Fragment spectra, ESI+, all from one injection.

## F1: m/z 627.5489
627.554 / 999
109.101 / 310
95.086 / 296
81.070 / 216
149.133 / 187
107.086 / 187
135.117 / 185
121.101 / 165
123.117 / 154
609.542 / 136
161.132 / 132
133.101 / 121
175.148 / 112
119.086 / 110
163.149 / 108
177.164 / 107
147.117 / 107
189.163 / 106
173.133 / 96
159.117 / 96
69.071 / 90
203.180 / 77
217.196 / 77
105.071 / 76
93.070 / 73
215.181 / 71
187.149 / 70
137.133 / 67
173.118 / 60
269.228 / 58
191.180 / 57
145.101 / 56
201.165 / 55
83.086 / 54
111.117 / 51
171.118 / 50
Small ions: 173.118 C9H17O3+, 163.149 C12H19+, 161.132 C12H17+, 159.117 C12H15+, 149.133 C11H17+, 147.117 C11H15+, 145.101 C11H13+, 137.133 C10H17+, 135.117 C10H15+, 133.101 C10H13+, 123.117 C9H15+, 121.101 C9H13+, 119.086 C9H11+, 111.117 C8H15+, 109.101 C8H13+, 107.086 C8H11+, 95.086 C7H11+. No formula scored well. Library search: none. Eluted at 1235 s.

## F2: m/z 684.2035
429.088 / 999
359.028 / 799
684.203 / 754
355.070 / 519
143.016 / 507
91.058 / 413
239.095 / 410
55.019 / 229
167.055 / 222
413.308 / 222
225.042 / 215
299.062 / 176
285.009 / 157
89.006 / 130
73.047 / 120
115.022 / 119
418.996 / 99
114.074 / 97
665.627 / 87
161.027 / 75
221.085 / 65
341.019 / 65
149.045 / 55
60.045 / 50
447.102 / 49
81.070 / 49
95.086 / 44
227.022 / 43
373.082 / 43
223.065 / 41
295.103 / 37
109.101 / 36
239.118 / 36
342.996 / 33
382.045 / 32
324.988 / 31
Likely siloxane background ion. This scan alone may not settle the call. Eluted at 1236 s.

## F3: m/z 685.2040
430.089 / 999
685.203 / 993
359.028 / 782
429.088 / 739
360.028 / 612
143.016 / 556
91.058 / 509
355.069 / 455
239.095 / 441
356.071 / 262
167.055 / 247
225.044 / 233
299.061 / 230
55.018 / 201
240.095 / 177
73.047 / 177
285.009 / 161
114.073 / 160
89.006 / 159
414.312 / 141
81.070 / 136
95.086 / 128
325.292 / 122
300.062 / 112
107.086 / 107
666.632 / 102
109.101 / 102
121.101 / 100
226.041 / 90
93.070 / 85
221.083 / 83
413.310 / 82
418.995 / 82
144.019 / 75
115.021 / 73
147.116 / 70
Small ions: 121.101 C9H13+, 109.101 C8H13+, 107.086 C8H11+, 95.086 C7H11+, 93.070 C7H9+, 81.070 C6H9+. No formula scored well. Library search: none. Eluted at 1236 s.

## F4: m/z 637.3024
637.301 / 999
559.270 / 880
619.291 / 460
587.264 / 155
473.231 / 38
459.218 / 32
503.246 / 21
C37H41N4O6+; most likely C37H40N4O6 as [M+H]+. No structure assigned. Class: Tetrapyrroles and derivatives. Eluted at 1240 s.
Assigned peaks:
  559.270: C35H35N4O3+ (C2H6O3 lost)
  587.264: C36H35N4O4+ (CH6O2 lost)
  619.291: C37H39N4O5+ (H2O lost)
  637.301: C37H41N4O6+ (precursor)

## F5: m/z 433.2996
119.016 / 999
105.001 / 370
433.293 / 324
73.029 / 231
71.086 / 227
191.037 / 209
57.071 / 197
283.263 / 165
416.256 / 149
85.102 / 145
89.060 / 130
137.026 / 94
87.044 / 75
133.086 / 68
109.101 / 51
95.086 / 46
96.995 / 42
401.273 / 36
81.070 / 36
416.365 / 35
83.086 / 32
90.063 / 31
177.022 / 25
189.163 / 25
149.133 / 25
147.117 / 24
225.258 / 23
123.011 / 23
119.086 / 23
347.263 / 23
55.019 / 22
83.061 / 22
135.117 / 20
Small ions: 133.086 C6H13O3+, 109.101 C8H13+, 89.060 C4H9O2+, 87.044 C4H7O2+, 85.102 C6H13+, 73.029 C3H5O2+. Formula candidates: C23H45O5S+, score 0.22. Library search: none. Eluted at 1242 s.

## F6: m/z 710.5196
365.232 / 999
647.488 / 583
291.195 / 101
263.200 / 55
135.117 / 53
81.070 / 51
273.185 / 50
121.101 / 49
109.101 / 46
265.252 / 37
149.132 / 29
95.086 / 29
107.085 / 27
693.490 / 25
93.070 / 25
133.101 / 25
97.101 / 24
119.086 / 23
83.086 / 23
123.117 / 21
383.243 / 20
Formula candidates: C40H72NO9+, score 0.88. Assuming C40H72NO9+: assigned ions: 647.488 C39H67O7+, 365.232 C21H33O5+, 291.195 C18H27O3+, 273.185 C18H25O2+, 263.200 C17H27O2+, 135.117 C10H15+, 121.101 C9H13+, 109.101 C8H13+, 81.070 C6H9+. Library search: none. Eluted at 1242 s.

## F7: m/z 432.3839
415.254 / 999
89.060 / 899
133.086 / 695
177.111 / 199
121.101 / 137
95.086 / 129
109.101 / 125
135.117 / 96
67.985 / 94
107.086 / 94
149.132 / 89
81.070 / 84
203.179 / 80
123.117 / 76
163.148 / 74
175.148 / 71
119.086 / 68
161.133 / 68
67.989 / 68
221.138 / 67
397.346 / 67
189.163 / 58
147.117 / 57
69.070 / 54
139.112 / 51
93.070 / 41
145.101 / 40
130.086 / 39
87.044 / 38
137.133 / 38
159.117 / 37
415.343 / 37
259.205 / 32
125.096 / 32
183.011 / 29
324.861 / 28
Best ion formula, uncertain: C28H50NO2+. This spectrum alone may not be enough to confirm it. Much of the strong signal is not assigned to this ion. Eluted at 1244 s.

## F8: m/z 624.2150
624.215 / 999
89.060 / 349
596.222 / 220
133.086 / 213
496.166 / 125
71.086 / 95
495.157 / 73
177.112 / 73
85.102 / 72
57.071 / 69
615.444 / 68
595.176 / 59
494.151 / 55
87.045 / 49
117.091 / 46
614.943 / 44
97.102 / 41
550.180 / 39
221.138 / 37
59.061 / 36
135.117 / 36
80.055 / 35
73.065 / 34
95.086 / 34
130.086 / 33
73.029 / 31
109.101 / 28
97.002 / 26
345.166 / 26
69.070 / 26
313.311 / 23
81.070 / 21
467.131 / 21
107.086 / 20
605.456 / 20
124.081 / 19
Small ions: 135.117 C10H15+, 133.086 C6H13O3+, 130.086 C6H12NO2+, 117.091 C6H13O2+, 109.101 C8H13+, 107.086 C8H11+, 97.102 C7H13+, 95.086 C7H11+, 89.060 C4H9O2+, 85.102 C6H13+, 69.070 C5H9+. Possible markers: 133.086 (polyethylene glycol unit), 89.060 (polyethylene glycol unit). No formula scored well. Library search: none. Eluted at 1248 s.

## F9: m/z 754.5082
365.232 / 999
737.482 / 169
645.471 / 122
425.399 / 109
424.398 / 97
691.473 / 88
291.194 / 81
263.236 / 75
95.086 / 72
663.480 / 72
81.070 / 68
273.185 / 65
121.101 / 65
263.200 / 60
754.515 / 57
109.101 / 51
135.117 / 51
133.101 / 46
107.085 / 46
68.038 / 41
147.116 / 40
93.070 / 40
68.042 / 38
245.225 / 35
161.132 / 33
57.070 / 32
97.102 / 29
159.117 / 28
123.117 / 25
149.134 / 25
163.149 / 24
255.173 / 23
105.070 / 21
C41H72NO11+; most likely C41H68O11 as [M+NH4]+. No structure assigned. Eluted at 1249 s.
Assigned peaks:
  81.070: C6H9+
  95.086: C7H11+
  107.085: C8H11+
  109.101: C8H13+
  121.101: C9H13+
  133.101: C10H13+
  135.117: C10H15+
  263.200: C17H27O2+
  273.185: C18H25O2+
  365.232: C21H33O5+
  425.399: C27H53O3+
  645.471: C39H65O7+
  737.482: C41H69O11+ (NH3 lost)
  754.515: C41H72NO11+ (precursor)

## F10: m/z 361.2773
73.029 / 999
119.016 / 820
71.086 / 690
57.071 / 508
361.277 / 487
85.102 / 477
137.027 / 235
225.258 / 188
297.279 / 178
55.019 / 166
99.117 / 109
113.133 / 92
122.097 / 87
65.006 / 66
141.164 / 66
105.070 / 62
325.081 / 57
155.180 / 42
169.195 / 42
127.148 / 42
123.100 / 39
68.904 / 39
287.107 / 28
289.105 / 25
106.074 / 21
C20H41O3S+; most likely C20H40O3S as [M+H]+. No structure assigned. Eluted at 1251 s.
Assigned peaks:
  55.019: C3H3O+
  57.071: C4H9+
  65.006: CH5OS+
  71.086: C5H11+
  73.029: C3H5O2+
  85.102: C6H13+
  99.117: C7H15+
  105.070: C8H9+
  113.133: C8H17+
  119.016: C4H7O2S+
  127.148: C9H19+
  137.027: C4H9O3S+
  141.164: C10H21+
  155.180: C11H23+
  169.195: C12H25+
  225.258: C16H33+
  297.279: C19H37O2+ (CH4OS lost)
  361.277: C20H41O3S+ (precursor)

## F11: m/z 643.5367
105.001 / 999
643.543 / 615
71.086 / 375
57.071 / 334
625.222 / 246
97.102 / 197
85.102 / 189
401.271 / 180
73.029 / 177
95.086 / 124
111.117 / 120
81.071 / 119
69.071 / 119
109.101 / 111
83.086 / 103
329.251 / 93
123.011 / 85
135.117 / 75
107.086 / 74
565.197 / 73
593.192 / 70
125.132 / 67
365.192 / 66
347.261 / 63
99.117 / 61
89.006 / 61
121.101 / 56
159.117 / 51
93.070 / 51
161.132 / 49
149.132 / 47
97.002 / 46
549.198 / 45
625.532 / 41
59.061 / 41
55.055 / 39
Small ions: 159.117 C12H15+, 135.117 C10H15+, 125.132 C9H17+, 121.101 C9H13+, 111.117 C8H15+, 109.101 C8H13+, 107.086 C8H11+, 99.117 C7H15+, 97.102 C7H13+, 95.086 C7H11+, 93.070 C7H9+, 85.102 C6H13+, 83.086 C6H11+. No formula scored well. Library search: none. Eluted at 1253 s.

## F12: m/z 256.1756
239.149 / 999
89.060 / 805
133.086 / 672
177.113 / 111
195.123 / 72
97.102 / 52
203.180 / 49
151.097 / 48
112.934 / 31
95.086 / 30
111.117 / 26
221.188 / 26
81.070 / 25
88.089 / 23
[M+NH4]+ of C10H22O6; best candidate, uncertain: pentaethylene glycol, OCCOCCOCCOCCOCCO. Class: Organooxygen compounds. Eluted at 1254 s.
Candidates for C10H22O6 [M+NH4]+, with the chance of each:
  pentaethylene glycol, OCCOCCOCCOCCOCCO, p=0.51
  other, p=0.49
Assigned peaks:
  89.060: C4H9O2+
  97.102: C7H13+
  133.086: C6H13O3+
  151.097: C6H15O4+
  177.113: C8H17O4+ (C2H9NO2 lost)
  195.123: C8H19O5+ (C2H7NO lost)
  239.149: C10H23O6+ (NH3 lost)

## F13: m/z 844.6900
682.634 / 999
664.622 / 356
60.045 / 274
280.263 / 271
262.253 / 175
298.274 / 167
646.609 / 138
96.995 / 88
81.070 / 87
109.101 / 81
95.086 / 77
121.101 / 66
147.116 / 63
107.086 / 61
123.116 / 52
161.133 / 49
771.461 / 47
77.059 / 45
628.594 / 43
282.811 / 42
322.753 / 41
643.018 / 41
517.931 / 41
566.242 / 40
A weak lead: HexCer 42:1;O4, C48H93NO10, [M+H]+. Eluted at 1254 s.
Assigned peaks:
  60.045: C2H6NO+
  81.070: C6H9+
  95.086: C7H11+
  107.086: C8H11+
  109.101: C8H13+
  121.101: C9H13+
  123.116: C9H15+
  147.116: C11H15+
  161.133: C12H17+
  262.253: C18H32N+
  280.263: C18H34NO+
  298.274: C18H36NO2+
  664.622: C42H82NO4+
  682.634: C42H84NO5+

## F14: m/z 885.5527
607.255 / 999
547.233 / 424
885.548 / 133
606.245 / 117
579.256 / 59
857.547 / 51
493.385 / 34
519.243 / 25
Tentatively Pheophytin-b, C=Cc1c(C)c2cc3nc(c4c5[nH]c(cc6nc(cc1[nH]2)C(C=O)=C6CC)c(C)c5C(=O)C4C(=O)OC)C(CCC(=O)OCC=C(C)CCCC(C)CCCC(C)CCCC(C)C)C3C or a related isomer (C55H72N4O6, [M+H]+). Eluted at 1262 s.
Candidates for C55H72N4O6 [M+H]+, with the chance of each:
  Pheophytin-b, C=Cc1c(C)c2cc3nc(c4c5[nH]c(cc6nc(cc1[nH]2)C(C=O)=C6CC)c(C)c5C(=O)C4C(=O)OC)C(CCC(=O)OCC=C(C)CCCC(C)CCCC(C)CCCC(C)C)C3C, p=0.66
  other, p=0.34
Assigned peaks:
  547.233: C33H31N4O4+
  607.255: C35H35N4O6+
  885.548: C55H73N4O6+ (precursor)

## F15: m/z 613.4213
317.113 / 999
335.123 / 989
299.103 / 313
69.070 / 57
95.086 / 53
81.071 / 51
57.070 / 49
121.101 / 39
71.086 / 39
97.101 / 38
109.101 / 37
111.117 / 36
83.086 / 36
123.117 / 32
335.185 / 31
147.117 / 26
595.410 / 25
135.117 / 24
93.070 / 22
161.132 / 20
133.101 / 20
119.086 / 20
Best ion formula, uncertain: C36H57N2O6+. Eluted at 1263 s.
Assigned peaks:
  57.070: C4H9+
  69.070: C5H9+
  81.071: C6H9+
  95.086: C7H11+
  299.103: C16H15N2O4+
  317.113: C16H17N2O5+
  335.123: C16H19N2O6+

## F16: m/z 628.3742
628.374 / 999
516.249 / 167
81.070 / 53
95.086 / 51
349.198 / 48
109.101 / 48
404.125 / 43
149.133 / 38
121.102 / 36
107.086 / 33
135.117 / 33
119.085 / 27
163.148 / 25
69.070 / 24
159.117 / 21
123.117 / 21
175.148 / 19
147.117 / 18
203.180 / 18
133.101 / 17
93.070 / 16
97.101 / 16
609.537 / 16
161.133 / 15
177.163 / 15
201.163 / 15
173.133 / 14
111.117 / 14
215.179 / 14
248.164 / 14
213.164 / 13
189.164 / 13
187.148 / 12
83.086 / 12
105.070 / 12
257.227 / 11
[M+H]+ of C38H49N3O5; best candidate, uncertain: Bemotrizinol, CCCCC(CC)COc1ccc(-c2nc(-c3ccc(OC)cc3)nc(-c3ccc(OCC(CC)CCCC)cc3O)n2)c(O)c1. Eluted at 1264 s.
Candidates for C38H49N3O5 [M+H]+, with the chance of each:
  Bemotrizinol, CCCCC(CC)COc1ccc(-c2nc(-c3ccc(OC)cc3)nc(-c3ccc(OCC(CC)CCCC)cc3O)n2)c(O)c1, p=0.70
  other, p=0.30
Assigned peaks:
  69.070: C5H9+
  81.070: C6H9+
  83.086: C6H11+
  93.070: C7H9+
  95.086: C7H11+
  97.101: C7H13+
  105.070: C8H9+
  107.086: C8H11+
  109.101: C8H13+
  111.117: C8H15+
  119.085: C9H11+
  121.102: C9H13+
  123.117: C9H15+
  133.101: C10H13+
  135.117: C10H15+
  147.117: C11H15+
  149.133: C11H17+
  159.117: C12H15+
  161.133: C12H17+
  163.148: C12H19+
  173.133: C13H17+
  175.148: C13H19+
  177.163: C13H21+
  187.148: C14H19+
  189.164: C14H21+
  201.163: C15H21+
  203.180: C15H23+
  213.164: C16H21+
  215.179: C16H23+
  248.164: C15H22NO2+
  257.227: C19H29+
  404.125: C22H18N3O5+
  516.249: C30H34N3O5+
  628.374: C38H50N3O5+ (precursor)

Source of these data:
Sample origin: Solanum
Instrument: Q Exactive Plus
Preparation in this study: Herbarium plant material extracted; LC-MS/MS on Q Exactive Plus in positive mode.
Method: positive mode, Q Exactive Plus
Material: herbarium plant specimen
Project: RFA Herbarium Solanum samples 2018
Tags: Solanum, Herbarium
Repository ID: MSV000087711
